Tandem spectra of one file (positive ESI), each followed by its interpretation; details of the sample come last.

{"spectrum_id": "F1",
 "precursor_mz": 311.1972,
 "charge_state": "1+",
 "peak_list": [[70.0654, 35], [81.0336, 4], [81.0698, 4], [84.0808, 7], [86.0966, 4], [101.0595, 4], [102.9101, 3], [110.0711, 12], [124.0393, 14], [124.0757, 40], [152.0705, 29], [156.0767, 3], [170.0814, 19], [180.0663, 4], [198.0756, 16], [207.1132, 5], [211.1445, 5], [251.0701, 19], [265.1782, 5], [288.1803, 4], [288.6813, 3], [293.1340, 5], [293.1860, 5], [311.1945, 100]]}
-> Best ion formula, uncertain: C16H27N2O4+. This scan alone may not settle the call. tR 2.5 min.
Assigned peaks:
70.0654 C4H8N+
81.0336 C5H5O+
81.0698 C6H9+
84.0808 C5H10N+
86.0966 C5H12N+
101.0595 C5H9O2+
124.0393 C6H6NO2+
124.0757 C7H10NO+
152.0705 C8H10NO2+
170.0814 C8H12NO3+
180.0663 C9H10NO3+
198.0756 C9H12NO4+
207.1132 C11H15N2O2+
211.1445 C11H19N2O2+
293.1860 C16H25N2O3+
311.1945 precursor

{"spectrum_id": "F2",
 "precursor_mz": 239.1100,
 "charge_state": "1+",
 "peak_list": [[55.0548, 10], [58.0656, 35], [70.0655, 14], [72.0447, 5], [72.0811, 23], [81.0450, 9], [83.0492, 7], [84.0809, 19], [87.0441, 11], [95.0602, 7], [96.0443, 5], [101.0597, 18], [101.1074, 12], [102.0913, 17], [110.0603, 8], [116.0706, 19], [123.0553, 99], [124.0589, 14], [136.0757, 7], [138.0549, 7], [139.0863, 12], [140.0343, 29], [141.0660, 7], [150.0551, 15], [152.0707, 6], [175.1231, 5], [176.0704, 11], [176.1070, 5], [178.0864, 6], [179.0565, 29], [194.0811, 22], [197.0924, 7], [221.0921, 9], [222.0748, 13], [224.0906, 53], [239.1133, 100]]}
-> Small ions: 141.0660 C6H9N2O2+, 116.0706 C5H10NO2+, 110.0603 C6H8NO+, 102.0913 C5H12NO+, 101.1074 C5H13N2+, 101.0597 C5H9O2+, 96.0443 C5H6NO+, 95.0602 C5H7N2+, 87.0441 C4H7O2+, 84.0809 C5H10N+, 83.0492 C5H7O+, 81.0450 C4H5N2+, 72.0811 C4H10N+, 72.0447 C3H6NO+, 70.0655 C4H8N+, 58.0656 C3H8N+, 55.0548 C4H7+. Commonly read as 84.0809 (lysine or pipecolate immonium), though other structures fit. No formula scored well. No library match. tR 0.4 min.

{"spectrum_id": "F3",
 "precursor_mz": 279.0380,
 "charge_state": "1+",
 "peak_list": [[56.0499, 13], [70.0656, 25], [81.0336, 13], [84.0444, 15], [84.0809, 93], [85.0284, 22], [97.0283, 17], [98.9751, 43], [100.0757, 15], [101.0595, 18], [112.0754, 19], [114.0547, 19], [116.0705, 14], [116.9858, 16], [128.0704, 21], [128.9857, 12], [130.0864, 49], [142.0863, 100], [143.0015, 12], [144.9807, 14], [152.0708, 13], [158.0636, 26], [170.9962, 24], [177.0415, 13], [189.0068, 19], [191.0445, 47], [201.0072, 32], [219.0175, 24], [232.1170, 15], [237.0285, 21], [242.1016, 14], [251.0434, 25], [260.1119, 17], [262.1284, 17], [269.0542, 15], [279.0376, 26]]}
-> Mass differences fit CO to 251.0434, C2H2O to 237.0285, C2H4O2 to 219.0175, C6H12O6 to 98.9751. Small ions: 142.0863 C7H12NO2+, 130.0864 C6H12NO2+, 116.0705 C5H10NO2+, 114.0547 C5H8NO2+, 100.0757 C5H10NO+, 97.0283 C5H5O2+, 85.0284 C4H5O2+, 84.0809 C5H10N+, 84.0444 C4H6NO+, 81.0336 C5H5O+, 70.0656 C4H8N+, 56.0499 C3H6N+. Commonly read as 84.0809 (lysine or pipecolate immonium), 70.0656 (proline immonium), though other structures fit. No formula scored well. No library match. tR 0.3 min.

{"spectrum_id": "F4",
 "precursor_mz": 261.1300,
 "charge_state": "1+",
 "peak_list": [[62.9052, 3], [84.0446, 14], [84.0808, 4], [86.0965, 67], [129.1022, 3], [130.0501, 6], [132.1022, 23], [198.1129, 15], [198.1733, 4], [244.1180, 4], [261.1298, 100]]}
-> No formula scored well. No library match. tR 0.8 min.

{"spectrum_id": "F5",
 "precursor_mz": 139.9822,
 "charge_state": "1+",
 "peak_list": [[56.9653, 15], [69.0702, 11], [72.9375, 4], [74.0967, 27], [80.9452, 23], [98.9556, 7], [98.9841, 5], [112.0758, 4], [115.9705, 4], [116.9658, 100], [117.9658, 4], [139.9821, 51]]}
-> Likely inorganic or metal-containing ion. tR 0.8 min.

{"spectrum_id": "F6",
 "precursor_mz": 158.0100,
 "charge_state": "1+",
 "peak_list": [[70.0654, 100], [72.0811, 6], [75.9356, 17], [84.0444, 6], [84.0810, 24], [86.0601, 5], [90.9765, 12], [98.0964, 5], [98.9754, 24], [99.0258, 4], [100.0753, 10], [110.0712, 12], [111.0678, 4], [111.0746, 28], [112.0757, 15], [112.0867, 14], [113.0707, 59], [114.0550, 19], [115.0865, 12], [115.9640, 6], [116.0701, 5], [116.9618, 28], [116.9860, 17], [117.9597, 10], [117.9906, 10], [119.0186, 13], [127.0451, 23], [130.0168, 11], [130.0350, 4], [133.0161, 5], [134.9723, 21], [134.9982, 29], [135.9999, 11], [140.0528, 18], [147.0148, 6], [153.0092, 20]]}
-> No formula scored well. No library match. tR 0.2 min.

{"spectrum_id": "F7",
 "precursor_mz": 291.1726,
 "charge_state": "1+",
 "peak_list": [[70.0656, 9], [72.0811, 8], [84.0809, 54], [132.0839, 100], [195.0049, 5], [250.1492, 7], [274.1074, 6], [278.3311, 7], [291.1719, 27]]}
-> Likely formula C13H26N2O3S ([M+H]+, ion C13H27N2O3S+). Class: Carboxylic acids and derivatives. This scan alone may not settle the call. tR 2.3 min.
Assigned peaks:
70.0656 C4H8N+
72.0811 C4H10N+
84.0809 C5H10N+
132.0839 C6H14NS+
291.1719 precursor

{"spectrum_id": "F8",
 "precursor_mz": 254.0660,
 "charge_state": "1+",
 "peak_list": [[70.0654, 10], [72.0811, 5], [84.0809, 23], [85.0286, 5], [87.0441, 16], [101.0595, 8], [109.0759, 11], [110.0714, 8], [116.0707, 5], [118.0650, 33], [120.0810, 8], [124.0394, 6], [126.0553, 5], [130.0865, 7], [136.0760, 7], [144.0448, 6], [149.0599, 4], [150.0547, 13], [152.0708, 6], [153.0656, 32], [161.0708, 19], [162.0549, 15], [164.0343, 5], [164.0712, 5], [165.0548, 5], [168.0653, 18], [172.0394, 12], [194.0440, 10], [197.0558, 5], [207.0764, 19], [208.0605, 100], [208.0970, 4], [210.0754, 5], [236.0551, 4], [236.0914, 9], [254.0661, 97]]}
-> Likely formula C11H11NO6 ([M+H]+, ion C11H12NO6+). tR 0.4 min.
Assigned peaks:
70.0654 C4H8N+
85.0286 C4H5O2+
87.0441 C4H7O2+
101.0595 C5H9O2+
118.0650 C8H8N+
120.0810 C8H10N+
124.0394 C6H6NO2+
126.0553 C6H8NO2+
136.0760 C8H10NO+
144.0448 C9H6NO+
150.0547 C8H8NO2+
152.0708 C8H10NO2+
162.0549 C9H8NO2+
164.0343 C8H6NO3+
164.0712 C9H10NO2+
165.0548 C9H9O3+
168.0653 C8H10NO3+
172.0394 C10H6NO2+
194.0440 C9H8NO4+
208.0605 C10H10NO4+
210.0754 C10H12NO4+
236.0551 C11H10NO5+
254.0661 precursor

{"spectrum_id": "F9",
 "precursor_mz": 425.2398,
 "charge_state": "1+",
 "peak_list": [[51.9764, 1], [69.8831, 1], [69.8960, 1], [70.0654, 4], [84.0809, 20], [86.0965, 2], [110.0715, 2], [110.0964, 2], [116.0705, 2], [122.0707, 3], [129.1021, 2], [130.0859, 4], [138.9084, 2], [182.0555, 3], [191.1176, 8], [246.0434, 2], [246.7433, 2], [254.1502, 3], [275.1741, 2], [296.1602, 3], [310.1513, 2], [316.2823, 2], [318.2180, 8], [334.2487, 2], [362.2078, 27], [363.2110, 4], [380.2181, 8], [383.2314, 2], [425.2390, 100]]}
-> Best ion formula, uncertain: C20H33N4O6+. Class: Carboxylic acids and derivatives. tR 0.5 min.
Assigned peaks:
70.0654 C4H8N+
84.0809 C5H10N+
86.0965 C5H12N+
110.0715 C5H8N3+
110.0964 C7H12N+
116.0705 C5H10NO2+
122.0707 C6H8N3+
129.1021 C6H13N2O+
130.0859 C6H12NO2+
182.0555 C7H8N3O3+
191.1176 C11H15N2O+
254.1502 C12H20N3O3+
275.1741 C16H23N2O2+
296.1602 C14H22N3O4+
318.2180 C18H28N3O2+
334.2487 C19H32N3O2+
362.2078 C19H28N3O4+
380.2181 C19H30N3O5+
425.2390 precursor

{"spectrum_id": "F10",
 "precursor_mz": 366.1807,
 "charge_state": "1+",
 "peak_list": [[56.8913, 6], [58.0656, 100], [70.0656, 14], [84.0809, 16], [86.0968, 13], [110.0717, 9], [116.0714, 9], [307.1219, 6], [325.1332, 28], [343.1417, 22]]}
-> Tentative formulas, best first: C21H24N3O3+ (65% of fragment height). The first would be C21H23N3O3 as [M+H]+. If C21H24N3O3+: fragment formulas: 116.0714 C5H10NO2+, 110.0717 C5H8N3+, 86.0968 C5H12N+, 84.0809 C5H10N+, 70.0656 C4H8N+, 58.0656 C3H8N+. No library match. tR 2.4 min.

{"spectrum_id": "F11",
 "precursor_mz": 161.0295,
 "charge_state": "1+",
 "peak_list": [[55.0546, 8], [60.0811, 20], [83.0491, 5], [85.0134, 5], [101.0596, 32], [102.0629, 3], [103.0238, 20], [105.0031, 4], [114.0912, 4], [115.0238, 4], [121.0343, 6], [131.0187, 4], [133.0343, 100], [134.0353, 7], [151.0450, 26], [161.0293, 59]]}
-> Probably not a sample metabolite as such: magnesium adduct ion, MgC4H9O5+. tR 0.3 min.

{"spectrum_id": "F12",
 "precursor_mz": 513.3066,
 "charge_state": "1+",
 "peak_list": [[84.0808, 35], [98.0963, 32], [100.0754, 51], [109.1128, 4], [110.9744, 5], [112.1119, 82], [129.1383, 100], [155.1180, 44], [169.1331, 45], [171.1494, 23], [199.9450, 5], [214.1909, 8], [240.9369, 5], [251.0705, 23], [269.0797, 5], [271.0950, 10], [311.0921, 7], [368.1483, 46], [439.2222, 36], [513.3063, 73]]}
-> Best ion formula, uncertain: C28H41N4O5+. This ion alone may not settle the call. tR 2.4 min.
Assigned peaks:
84.0808 C5H10N+
98.0963 C6H12N+
100.0754 C5H10NO+
112.1119 C7H14N+
129.1383 C7H17N2+
155.1180 C8H15N2O+
169.1331 C9H17N2O+
171.1494 C9H19N2O+
214.1909 C11H24N3O+
251.0705 C16H11O3+
269.0797 C16H13O4+
311.0921 C18H15O5+
368.1483 C21H22NO5+
439.2222 C25H31N2O5+
513.3063 precursor

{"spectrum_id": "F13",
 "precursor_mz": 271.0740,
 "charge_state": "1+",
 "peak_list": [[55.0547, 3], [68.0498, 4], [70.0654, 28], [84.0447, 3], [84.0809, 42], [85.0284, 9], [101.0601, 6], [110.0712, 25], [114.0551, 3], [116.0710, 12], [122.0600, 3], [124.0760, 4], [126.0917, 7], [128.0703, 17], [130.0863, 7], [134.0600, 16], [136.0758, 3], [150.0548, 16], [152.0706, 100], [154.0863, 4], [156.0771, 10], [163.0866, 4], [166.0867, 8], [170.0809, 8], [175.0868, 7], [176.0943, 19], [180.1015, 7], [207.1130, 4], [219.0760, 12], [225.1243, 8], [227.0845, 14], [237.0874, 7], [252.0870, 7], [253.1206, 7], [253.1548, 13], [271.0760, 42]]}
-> Best ion formula, uncertain: C11H15N2O4S+. tR 0.5 min.
Assigned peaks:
70.0654 C4H8N+
84.0809 C5H10N+
85.0284 C4H5O2+
101.0601 C5H9O2+
116.0710 C5H10NO2+
124.0760 C7H10NO+
126.0917 C7H12NO+
128.0703 C6H10NO2+
130.0863 C6H12NO2+
134.0600 C8H8NO+
150.0548 C8H8NO2+
152.0706 C8H10NO2+
166.0867 C9H12NO2+
170.0809 C8H12NO3+
175.0868 C10H11N2O+
176.0943 C10H12N2O+•
180.1015 C10H14NO2+
219.0760 C11H11N2O3+
227.0845 C10H15N2O2S+
237.0874 C11H13N2O4+
271.0760 precursor
Structure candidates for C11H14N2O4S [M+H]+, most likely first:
Cc1ncc(CO)c(C2NC(C(=O)O)CS2)c1O 33%
something else 67%

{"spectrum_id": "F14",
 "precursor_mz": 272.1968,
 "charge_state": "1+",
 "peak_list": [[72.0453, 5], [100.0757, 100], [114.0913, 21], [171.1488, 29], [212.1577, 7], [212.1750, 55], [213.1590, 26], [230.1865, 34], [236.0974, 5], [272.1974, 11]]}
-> [M+H]+ of C13H25N3O3; best candidate, uncertain: N-[4-[3-acetamidopropyl(acetyl)amino]butyl]acetamide, CC(=O)NCCCCN(CCCNC(C)=O)C(C)=O. Class: Carboxylic acids and derivatives. tR 1.0 min.
Assigned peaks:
72.0453 C3H6NO+
100.0757 C5H10NO+
114.0913 C6H12NO+
171.1488 C9H19N2O+
212.1750 C11H22N3O+
213.1590 C11H21N2O2+
230.1865 C11H24N3O2+
272.1974 precursor
Structure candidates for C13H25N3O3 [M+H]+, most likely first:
N-[4-[3-acetamidopropyl(acetyl)amino]butyl]acetamide, CC(=O)NCCCCN(CCCNC(C)=O)C(C)=O 55%
something else 45%

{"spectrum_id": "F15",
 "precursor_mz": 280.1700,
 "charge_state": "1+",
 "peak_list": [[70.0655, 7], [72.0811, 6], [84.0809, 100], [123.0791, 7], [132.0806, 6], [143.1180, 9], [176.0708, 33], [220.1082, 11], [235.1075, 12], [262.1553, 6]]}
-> Small ions: 143.1180 C7H15N2O+, 132.0806 C9H10N+, 84.0809 C5H10N+, 72.0811 C4H10N+, 70.0655 C4H8N+. Commonly read as 84.0809 (lysine or pipecolate immonium), though other structures fit. No formula scored well. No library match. tR 0.5 min.

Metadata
Species: Mus musculus
Mass spectrometer: Q Exactive
Sample metadata: extract: methanol-water (1:1); sleep: sleep deprivation; material: stool; method: C18 reverse phase, positive mode, Q Exactive; treatment: MV; time: surgery; latitude and longitude as deposited: 42.06 N, 87.67 W; strain: C57BL/6N
Dataset: ONR Primary - Stool
Tags: sleep, GNPS, ONR, Stool, Metabolomics
